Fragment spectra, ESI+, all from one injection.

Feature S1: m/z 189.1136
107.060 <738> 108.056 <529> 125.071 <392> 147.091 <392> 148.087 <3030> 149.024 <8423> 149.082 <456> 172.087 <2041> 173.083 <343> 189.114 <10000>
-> Ion formula C10H13N4+; adduct and structure open. Elutes at 9.1 min.

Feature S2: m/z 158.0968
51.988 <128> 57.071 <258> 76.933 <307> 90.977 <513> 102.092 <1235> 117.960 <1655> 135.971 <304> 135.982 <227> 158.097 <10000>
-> Reads as inorganic or metal-containing ion. A better scan would help confirm this. Elutes at 9.1 min.

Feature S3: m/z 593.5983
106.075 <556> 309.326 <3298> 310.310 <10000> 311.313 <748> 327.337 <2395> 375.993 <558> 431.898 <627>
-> [M+H]+ of C38H76N2O2; probably CCCCCCCCCCCCCCCCCC(=O)NCCNC(=O)CCCCCCCCCCCCCCCCC or a near isomer. Elutes at 9.1 min.
Chance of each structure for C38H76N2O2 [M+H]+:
- 0.75 CCCCCCCCCCCCCCCCCC(=O)NCCNC(=O)CCCCCCCCCCCCCCCCC
- 0.25 other
Peaks:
- m/z 327.337 C20H43N2O+
- m/z 310.310 C20H40NO+
- m/z 309.326 C20H41N2+

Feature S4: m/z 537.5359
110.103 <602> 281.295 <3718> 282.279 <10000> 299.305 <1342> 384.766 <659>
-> [M+H]+ of C34H68N2O2; probably N-[2-(hexadecanoylamino)ethyl]hexadecanamide, CCCCCCCCCCCCCCCC(=O)NCCNC(=O)CCCCCCCCCCCCCCC or a near isomer. Elutes at 9.1 min.
Chance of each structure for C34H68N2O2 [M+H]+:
- 0.74 N-[2-(hexadecanoylamino)ethyl]hexadecanamide, CCCCCCCCCCCCCCCC(=O)NCCNC(=O)CCCCCCCCCCCCCCC
- 0.26 other
Peaks:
- m/z 299.305 C18H39N2O+
- m/z 282.279 C18H36NO+
- m/z 281.295 C18H37N2+

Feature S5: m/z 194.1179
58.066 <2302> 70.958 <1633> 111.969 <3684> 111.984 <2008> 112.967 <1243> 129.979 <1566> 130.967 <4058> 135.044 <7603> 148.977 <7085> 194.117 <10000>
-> C11H16NO2+; most likely C11H16NO2 as [M]+. No structure assigned. Much of the strong signal is not assigned to this ion. Elutes at 9.1 min.

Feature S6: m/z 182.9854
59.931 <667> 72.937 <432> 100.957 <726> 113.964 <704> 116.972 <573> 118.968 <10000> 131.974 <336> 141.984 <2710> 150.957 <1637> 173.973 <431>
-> Reads as inorganic or metal-containing ion. Elutes at 9.1 min.

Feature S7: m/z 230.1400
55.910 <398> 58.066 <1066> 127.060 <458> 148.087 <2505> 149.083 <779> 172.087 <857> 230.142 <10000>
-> No formula scored well. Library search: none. Elutes at 9.1 min.

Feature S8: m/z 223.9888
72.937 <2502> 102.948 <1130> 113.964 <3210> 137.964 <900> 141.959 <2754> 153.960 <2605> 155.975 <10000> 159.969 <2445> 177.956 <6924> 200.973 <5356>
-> Reads as inorganic or metal-containing ion. Elutes at 9.2 min.

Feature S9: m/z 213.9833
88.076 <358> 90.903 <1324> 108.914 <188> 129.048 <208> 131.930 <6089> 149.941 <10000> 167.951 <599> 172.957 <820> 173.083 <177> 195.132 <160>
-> Reads as inorganic or metal-containing ion. Elutes at 9.2 min.

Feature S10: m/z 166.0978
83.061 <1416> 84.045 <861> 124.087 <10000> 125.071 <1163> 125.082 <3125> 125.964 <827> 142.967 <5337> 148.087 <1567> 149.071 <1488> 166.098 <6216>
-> C8H12N3O+; most likely C8H11N3O as [M+H]+. No structure assigned. Elutes at 9.2 min.
Peaks:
- m/z 166.098 C8H12N3O+ precursor
- m/z 149.071 C8H9N2O+ (NH3 lost)
- m/z 148.087 C8H10N3+ (H2O lost)
- m/z 125.071 C6H9N2O+ (C2H3N lost)
- m/z 124.087 C6H10N3+ (C2H2O lost)
- m/z 84.045 C4H6NO+ (C4H6N2 lost)
- m/z 83.061 C4H7N2+ (C4H5NO lost)

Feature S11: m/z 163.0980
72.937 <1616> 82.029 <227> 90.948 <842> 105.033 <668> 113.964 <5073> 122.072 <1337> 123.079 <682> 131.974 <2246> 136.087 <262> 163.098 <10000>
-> Best ion formula, uncertain: C8H11N4+. The call may need more than this one scan. Elutes at 9.2 min.

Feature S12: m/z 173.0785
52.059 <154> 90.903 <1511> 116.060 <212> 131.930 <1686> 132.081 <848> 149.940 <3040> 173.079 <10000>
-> Reads as inorganic or metal-containing ion. Elutes at 9.2 min.

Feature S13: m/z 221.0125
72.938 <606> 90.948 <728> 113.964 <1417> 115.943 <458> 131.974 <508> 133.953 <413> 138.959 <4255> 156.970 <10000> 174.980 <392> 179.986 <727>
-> Reads as inorganic or metal-containing ion. Elutes at 9.2 min.

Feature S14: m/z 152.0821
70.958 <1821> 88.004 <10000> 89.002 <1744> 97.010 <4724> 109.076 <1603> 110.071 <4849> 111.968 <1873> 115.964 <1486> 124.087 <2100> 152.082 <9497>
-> Best ion formula, uncertain: C7H10N3O+. Elutes at 9.3 min.

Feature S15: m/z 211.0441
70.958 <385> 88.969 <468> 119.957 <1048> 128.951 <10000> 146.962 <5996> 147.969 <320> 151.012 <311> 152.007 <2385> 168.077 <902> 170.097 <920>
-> Reads as inorganic or metal-containing ion. Elutes at 9.3 min.

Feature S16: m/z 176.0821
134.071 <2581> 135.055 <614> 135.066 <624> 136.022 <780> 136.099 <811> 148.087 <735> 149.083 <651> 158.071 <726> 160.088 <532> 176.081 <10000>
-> Ion formula C9H10N3O+; adduct and structure open. Elutes at 9.3 min.

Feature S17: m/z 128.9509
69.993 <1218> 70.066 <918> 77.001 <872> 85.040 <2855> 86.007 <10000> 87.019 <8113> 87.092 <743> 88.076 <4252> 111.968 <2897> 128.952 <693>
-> No formula scored well. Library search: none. Elutes at 9.3 min.

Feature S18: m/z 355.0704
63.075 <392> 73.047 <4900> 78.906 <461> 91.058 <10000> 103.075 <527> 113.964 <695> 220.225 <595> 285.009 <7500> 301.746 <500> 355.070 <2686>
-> Reads as siloxane background ion. Elutes at 9.3 min.

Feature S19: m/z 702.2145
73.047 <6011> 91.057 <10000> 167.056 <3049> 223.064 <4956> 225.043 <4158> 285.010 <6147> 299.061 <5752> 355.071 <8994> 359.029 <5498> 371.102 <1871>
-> Reads as siloxane background ion. Elutes at 9.3 min.

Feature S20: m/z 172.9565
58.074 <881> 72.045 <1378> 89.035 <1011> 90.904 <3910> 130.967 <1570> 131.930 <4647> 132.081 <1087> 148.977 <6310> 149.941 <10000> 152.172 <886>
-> Reads as inorganic or metal-containing ion. Elutes at 9.3 min.

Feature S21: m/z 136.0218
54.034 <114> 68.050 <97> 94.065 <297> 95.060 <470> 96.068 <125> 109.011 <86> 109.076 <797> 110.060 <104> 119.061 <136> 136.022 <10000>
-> Best ion formula, uncertain: C7H6NS+. Elutes at 9.3 min.

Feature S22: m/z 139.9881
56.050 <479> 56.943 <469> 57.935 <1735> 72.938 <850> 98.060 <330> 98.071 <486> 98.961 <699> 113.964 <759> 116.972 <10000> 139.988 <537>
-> Reads as inorganic or metal-containing ion. Elutes at 9.4 min.

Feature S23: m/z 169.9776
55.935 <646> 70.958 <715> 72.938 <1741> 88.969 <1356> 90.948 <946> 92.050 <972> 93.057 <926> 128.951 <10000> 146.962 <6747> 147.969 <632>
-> Reads as inorganic or metal-containing ion. Elutes at 9.4 min.

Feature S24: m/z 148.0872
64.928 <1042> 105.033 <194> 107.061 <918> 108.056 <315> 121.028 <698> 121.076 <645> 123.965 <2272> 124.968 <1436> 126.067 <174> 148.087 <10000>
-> Best ion formula, uncertain: C8H10N3+. Elutes at 9.4 min.

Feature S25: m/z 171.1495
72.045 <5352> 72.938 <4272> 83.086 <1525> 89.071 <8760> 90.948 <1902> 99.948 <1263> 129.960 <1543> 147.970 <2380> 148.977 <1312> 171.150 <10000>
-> [M+H]+ of C9H18N2O; best candidate, uncertain: 3-Cyclohexyl-1,1-dimethylurea, CN(C)C(=O)NC1CCCCC1. Elutes at 9.4 min.
Chance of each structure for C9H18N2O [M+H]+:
- 0.57 3-Cyclohexyl-1,1-dimethylurea, CN(C)C(=O)NC1CCCCC1
- 0.43 other
Peaks:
- m/z 171.150 C9H19N2O+ precursor
- m/z 89.071 C3H9N2O+ (C6H10 lost)
- m/z 83.086 C6H11+ (C3H8N2O lost)
- m/z 72.045 C3H6NO+ (C6H13N lost)

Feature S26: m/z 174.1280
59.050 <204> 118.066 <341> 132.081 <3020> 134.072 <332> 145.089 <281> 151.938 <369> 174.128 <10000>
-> [M+H]+ of C12H15N; best candidate, uncertain: 2,2,4-Trimethyl-1,2-dihydroquinoline, CC1=CC(C)(C)Nc2ccccc21. Elutes at 9.4 min.
Chance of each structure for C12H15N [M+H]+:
- 0.61 2,2,4-Trimethyl-1,2-dihydroquinoline, CC1=CC(C)(C)Nc2ccccc21
- 0.03 N-(2-ethenyl-6-propan-2-ylphenyl)methanimine, C=Cc1cccc(C(C)C)c1N=C
- 0.36 other
Peaks:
- m/z 174.128 C12H16N+ precursor
- m/z 132.081 C9H10N+ (C3H6 lost)
- m/z 118.066 C8H8N+ (C4H8 lost)

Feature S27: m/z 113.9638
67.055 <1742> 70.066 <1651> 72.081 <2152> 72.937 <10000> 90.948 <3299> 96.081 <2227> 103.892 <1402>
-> Reads as iron adduct ion (FeC2H4NO+). A better scan would help confirm this. Elutes at 9.5 min.

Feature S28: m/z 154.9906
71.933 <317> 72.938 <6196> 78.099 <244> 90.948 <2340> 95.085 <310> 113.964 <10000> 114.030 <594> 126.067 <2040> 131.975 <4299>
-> Reads as inorganic or metal-containing ion. Elutes at 9.5 min.

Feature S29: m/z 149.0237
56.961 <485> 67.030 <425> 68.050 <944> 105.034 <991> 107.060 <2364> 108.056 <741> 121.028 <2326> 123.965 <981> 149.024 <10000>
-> Best ion formula, uncertain: C8H5O3+. Elutes at 9.6 min.

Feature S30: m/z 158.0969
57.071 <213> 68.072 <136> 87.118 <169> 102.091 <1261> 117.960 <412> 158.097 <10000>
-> No formula scored well. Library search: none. Elutes at 9.6 min.

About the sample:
Instrument: Q Exactive
Run type: blank
Method: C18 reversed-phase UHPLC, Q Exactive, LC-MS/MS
Dataset: ONR - Primary - Standards
